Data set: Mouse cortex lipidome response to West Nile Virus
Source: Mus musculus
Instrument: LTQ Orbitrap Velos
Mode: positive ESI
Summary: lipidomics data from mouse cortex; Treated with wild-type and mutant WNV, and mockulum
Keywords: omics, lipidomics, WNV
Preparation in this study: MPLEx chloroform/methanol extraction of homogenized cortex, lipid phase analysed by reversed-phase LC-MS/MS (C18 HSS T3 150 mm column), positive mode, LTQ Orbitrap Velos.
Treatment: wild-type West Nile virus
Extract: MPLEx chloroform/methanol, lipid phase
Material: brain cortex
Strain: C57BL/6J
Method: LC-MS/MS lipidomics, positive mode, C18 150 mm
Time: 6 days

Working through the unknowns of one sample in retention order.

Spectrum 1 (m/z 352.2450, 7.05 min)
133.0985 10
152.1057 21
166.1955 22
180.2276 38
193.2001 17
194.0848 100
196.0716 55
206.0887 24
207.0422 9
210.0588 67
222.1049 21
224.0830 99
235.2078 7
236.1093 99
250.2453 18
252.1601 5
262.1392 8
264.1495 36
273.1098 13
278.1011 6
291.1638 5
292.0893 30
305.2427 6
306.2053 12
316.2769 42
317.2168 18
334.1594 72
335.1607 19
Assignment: Ion formula C18H35NNaO4+; adduct and structure open. This ion alone may not settle the call. Some main peaks are unassigned, so the spectrum may be mixed.

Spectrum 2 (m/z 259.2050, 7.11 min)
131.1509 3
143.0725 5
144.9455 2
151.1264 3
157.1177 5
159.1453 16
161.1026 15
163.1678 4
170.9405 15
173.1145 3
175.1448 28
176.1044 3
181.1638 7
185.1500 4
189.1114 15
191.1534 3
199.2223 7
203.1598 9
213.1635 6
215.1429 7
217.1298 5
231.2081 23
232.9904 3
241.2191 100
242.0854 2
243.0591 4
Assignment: Ion formula probably C18H27O+. A better scan would help confirm this. Some main peaks are unassigned, so the spectrum may be mixed.

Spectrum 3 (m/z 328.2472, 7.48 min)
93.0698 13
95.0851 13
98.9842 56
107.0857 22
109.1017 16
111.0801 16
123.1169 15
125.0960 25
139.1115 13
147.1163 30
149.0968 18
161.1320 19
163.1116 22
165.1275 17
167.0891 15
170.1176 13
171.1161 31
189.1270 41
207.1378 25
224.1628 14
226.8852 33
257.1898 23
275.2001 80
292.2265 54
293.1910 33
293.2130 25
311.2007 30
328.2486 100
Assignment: Ion formula C18H34NO4+; adduct and structure open. A better scan would help confirm this.
Annotated peaks: 93.0698 = C7H9+; 95.0851 = C7H11+; 107.0857 = C8H11+; 109.1017 = C8H13+; 111.0801 = C7H11O+; 123.1169 = C9H15+; 125.0960 = C8H13O+; 139.1115 = C9H15O+; 147.1163 = C11H15+; 149.0968 = C10H13O+; 161.1320 = C12H17+; 163.1116 = C11H15O+; 165.1275 = C11H17O+; 170.1176 = C9H16NO2+; 171.1161 = C13H15+; 257.1898 = C18H25O+; 275.2001 = C18H27O2+; 292.2265 = C18H30NO2+; 328.2486 = C18H34NO4+ precursor

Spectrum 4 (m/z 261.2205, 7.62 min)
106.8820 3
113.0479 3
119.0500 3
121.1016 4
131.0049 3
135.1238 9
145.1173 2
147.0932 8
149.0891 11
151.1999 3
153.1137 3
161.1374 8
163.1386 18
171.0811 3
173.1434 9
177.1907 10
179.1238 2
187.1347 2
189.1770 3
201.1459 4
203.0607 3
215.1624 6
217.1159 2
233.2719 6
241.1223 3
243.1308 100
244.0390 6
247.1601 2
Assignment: Ion formula C18H29O+; adduct and structure open. A better scan would help confirm this. Some main peaks are unassigned, so the spectrum may be mixed.

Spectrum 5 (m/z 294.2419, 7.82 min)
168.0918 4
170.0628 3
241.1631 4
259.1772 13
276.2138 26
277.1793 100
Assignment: Ion formula probably C18H32NO2+. A better scan would help confirm this. Some main peaks are unassigned, so the spectrum may be mixed.

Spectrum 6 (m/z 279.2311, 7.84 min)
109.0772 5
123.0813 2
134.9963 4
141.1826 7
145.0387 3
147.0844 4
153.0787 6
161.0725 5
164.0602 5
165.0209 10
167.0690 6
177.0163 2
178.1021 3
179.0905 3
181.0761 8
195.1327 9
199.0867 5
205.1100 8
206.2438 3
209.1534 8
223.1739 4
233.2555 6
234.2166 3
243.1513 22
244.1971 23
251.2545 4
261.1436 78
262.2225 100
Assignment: Ion formula C18H31O2+; adduct and structure open. A better scan would help confirm this. Some main peaks are unassigned, so the spectrum may be mixed.

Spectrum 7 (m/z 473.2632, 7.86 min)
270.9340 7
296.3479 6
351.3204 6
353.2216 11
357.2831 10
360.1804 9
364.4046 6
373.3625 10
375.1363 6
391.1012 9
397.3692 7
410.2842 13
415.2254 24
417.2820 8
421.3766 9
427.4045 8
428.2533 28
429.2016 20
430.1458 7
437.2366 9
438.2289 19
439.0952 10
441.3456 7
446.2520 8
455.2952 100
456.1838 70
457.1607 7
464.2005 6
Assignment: Neutral losses: H2O + NH3 to 438.2289. Formula: undetermined. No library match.

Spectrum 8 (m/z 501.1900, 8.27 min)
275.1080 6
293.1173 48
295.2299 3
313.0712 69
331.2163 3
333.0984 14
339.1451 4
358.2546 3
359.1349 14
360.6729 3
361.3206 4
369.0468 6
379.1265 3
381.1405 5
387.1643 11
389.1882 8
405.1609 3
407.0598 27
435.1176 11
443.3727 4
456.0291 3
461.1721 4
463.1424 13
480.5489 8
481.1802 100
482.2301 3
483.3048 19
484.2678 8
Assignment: Ion C25H32F3O5S+, likely [M+H]+ of C25H31F3O5S; structure open. Some main peaks are unassigned, so the spectrum may be mixed.
